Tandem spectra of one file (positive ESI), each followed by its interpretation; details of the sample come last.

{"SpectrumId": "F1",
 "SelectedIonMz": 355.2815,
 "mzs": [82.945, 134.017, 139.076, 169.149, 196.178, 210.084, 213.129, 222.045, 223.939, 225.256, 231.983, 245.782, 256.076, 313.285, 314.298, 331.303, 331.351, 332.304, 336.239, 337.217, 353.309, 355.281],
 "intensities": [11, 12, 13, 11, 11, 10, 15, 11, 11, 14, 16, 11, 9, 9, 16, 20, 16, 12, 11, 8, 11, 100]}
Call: Ion formula probably C21H39O4+. This scan alone may not settle the call. Some main peaks are unassigned, so the spectrum may be mixed. Observed at 433 s.

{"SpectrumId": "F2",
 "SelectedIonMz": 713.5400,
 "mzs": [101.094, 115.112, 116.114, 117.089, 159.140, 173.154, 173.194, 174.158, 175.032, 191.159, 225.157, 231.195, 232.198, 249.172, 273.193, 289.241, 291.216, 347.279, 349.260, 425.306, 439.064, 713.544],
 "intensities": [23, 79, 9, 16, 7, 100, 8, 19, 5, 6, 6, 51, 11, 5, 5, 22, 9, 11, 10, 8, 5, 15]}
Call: Ion formula probably C37H77O12+. This scan alone may not settle the call. Observed at 435 s.
Ranked candidates for C37H76O12 [M+H]+: CCCCOCC(C)OCC(C)OCC(C)OCC(C)OCC(C)OCC(C)OCC(C)OCC(C)OCC(C)OCC(C)OCC(C)O (0.12); CCCCOC(C)COC(C)COC(C)COC(C)COC(C)COC(C)COC(C)COC(C)COC(C)COC(C)COC(C)CO (0.08); CCCCOCCCOCCCOCCCOCCCOCCCOCCCOCCCOCCCOCCCOCCCOCCCO (0.04); not listed (0.76)
Peaks: 115.112 C7H15O+; 117.089 C6H13O2+; 173.154 C10H21O2+; 231.195 C13H27O3+; 291.216 C15H31O5+; 347.279 C19H39O5+; 349.260 C18H37O6+; 713.544 C37H77O12+ (precursor)

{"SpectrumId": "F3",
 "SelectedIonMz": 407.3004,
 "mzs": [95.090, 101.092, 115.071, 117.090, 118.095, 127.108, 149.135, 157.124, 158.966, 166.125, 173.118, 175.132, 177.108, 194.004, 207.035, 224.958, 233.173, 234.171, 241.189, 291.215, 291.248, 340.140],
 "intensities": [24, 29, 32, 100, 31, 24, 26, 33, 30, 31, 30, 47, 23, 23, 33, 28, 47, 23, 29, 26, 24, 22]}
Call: Ion formula probably C21H43O7+. Some main peaks are unassigned, so the spectrum may be mixed. Observed at 437 s.

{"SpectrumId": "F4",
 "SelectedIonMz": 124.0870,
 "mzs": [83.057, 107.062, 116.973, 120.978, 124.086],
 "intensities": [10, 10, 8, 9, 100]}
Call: The ion is C6H10N3+. Observed at 438 s.

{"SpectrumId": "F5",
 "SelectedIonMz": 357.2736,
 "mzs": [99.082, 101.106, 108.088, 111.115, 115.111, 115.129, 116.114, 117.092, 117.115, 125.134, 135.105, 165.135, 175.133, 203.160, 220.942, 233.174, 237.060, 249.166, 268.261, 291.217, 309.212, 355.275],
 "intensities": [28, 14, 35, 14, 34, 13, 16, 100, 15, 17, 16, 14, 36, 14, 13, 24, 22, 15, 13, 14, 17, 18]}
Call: Fragments with one fitting formula: 117.115 C4H13N4+, 101.106 C5H13N2+. No confident formula. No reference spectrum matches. Observed at 439 s.

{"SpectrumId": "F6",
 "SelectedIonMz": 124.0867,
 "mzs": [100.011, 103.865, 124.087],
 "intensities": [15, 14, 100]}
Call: The ion is C6H10N3+. This scan alone may not settle the call. Observed at 439 s.

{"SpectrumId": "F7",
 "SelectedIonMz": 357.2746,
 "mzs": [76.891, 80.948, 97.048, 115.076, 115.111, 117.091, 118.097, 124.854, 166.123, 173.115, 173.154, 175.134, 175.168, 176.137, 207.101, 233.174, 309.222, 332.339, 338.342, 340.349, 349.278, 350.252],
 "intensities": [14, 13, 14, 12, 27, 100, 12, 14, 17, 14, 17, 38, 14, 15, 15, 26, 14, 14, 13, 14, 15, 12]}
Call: Formula candidates: C19H37N2O4+ (44% of fragment height). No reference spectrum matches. Observed at 441 s.

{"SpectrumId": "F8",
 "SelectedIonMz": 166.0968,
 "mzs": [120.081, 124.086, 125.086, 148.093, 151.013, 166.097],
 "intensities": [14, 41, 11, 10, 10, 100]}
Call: The ion is C8H12N3O+. This scan alone may not settle the call. Observed at 445 s.

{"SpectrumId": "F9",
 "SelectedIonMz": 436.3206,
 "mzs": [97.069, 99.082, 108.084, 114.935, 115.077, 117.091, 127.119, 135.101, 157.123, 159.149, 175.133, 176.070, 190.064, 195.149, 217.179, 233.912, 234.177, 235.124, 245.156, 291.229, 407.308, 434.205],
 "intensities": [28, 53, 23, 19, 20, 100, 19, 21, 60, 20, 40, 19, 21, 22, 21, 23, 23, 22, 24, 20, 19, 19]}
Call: Fragments with one fitting formula: 135.101 C6H15O3+, 99.082 C6H11O+. No confident formula. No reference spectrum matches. Observed at 448 s.

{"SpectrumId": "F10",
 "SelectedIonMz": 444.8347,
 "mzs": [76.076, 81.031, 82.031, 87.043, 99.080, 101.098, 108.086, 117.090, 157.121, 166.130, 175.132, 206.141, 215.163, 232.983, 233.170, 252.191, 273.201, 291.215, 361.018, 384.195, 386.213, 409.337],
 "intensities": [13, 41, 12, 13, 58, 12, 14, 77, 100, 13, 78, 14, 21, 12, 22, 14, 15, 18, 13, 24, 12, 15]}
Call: Fragments with one fitting formula: 87.043 C4H7O2+, 76.076 C3H10NO+. No confident formula. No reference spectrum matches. Observed at 449 s.

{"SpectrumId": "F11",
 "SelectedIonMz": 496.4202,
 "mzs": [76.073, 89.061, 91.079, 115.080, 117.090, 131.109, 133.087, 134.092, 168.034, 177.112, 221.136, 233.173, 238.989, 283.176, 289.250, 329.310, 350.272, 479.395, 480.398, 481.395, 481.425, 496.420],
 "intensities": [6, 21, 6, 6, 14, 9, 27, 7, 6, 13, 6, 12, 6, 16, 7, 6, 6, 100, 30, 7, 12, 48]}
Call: Ion C26H58NO7+, likely [M+NH4]+ of C26H54O7; structure open. This scan alone may not settle the call. Observed at 451 s.
Ranked candidates for C26H54O7 [M+NH4]+: 3,6,9,12,15,18-Hexaoxadotriacontan-1-ol, CCCCCCCCCCCCCCOCCOCCOCCOCCOCCOCCO (0.27); not listed (0.73)
Peaks: 117.090 C6H13O2+; 233.173 C12H25O4+; 283.176 C12H27O7+; 479.395 C26H55O7+; 496.420 C26H58NO7+ (precursor)

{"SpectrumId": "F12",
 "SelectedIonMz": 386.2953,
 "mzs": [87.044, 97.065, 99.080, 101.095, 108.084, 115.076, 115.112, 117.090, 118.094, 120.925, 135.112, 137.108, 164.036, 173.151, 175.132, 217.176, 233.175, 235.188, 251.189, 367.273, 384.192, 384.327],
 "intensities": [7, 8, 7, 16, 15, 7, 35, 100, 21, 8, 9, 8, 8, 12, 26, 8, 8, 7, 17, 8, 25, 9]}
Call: Fragments with one fitting formula: 137.108 C8H13N2+, 135.112 C5H15N2O2+, 115.076 C6H11O2+, 87.044 C4H7O2+. No confident formula. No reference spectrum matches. Observed at 452 s.

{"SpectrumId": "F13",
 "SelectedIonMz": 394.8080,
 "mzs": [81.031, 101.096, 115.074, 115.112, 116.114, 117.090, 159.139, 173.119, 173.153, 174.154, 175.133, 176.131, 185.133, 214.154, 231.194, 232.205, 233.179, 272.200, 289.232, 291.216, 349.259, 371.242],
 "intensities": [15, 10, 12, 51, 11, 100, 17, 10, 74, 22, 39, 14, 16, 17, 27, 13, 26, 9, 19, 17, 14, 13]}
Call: Fragments with one fitting formula: 159.139 C9H19O2+. No confident formula. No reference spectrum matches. Observed at 453 s.

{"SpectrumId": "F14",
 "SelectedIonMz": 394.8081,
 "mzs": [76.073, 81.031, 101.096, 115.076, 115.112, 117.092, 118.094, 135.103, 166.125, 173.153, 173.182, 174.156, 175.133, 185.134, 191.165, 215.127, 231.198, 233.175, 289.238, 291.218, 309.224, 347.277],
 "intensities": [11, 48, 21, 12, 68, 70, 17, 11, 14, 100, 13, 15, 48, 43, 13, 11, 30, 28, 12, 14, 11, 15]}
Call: Fragments with one fitting formula: 117.092 C6H13O2+, 115.076 C6H11O2+. No confident formula. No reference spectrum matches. Observed at 456 s.

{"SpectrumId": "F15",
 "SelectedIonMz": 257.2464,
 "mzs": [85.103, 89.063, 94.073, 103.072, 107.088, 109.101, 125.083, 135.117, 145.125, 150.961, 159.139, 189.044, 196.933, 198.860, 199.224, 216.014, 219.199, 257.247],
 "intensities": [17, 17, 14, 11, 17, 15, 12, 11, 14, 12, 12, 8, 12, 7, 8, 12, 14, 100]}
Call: Ion formula probably C16H33O2+. Observed at 472 s.

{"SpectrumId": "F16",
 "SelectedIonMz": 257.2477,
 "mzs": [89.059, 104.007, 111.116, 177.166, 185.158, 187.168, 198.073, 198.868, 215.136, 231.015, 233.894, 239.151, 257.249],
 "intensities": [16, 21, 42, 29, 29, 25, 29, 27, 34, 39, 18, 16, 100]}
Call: Ion formula probably C16H33O2+. This scan alone may not settle the call. Observed at 474 s.

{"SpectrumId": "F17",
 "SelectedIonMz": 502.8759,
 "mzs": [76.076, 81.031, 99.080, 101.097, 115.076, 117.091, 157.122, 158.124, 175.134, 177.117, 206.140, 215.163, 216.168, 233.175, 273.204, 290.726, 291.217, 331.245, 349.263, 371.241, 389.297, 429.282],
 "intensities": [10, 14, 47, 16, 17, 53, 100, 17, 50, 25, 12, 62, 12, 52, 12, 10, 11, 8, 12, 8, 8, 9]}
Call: Fragments with one fitting formula: 76.076 C3H10NO+. No confident formula. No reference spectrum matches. Observed at 476 s.

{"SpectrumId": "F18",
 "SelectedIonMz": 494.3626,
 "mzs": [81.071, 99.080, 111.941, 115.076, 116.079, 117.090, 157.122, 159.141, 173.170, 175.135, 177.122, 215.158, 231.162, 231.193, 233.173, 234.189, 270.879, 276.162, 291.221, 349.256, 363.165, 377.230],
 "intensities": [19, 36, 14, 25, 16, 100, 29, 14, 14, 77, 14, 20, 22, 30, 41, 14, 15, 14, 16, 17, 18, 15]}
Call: Fragments with one fitting formula: 81.071 C6H9+. No confident formula. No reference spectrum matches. Observed at 477 s.

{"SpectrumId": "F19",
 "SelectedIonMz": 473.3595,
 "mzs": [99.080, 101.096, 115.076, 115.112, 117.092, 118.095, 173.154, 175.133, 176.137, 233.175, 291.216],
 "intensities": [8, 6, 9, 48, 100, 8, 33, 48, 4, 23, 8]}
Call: Formula candidates: C25H49N2O6+ (77% of fragment height). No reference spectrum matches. Observed at 493 s.

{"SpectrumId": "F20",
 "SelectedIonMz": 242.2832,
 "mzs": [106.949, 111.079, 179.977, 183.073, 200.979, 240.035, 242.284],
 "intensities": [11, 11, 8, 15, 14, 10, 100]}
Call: The ion is C16H36N+. This scan alone may not settle the call. Observed at 595 s.

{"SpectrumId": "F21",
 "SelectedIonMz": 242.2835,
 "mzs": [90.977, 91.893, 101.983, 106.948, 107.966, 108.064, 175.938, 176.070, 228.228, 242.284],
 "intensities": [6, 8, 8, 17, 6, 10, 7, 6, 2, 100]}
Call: Ion formula probably C16H36N+. Observed at 596 s.

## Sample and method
Organism: Homo sapiens
Instrument: maXis
Method: C18 positive ESI, maXis Q-TOF
Treatment: common beauty products applied
Material: skin swab, Armpit
Time: week 4
Clinical group: healthy
Project: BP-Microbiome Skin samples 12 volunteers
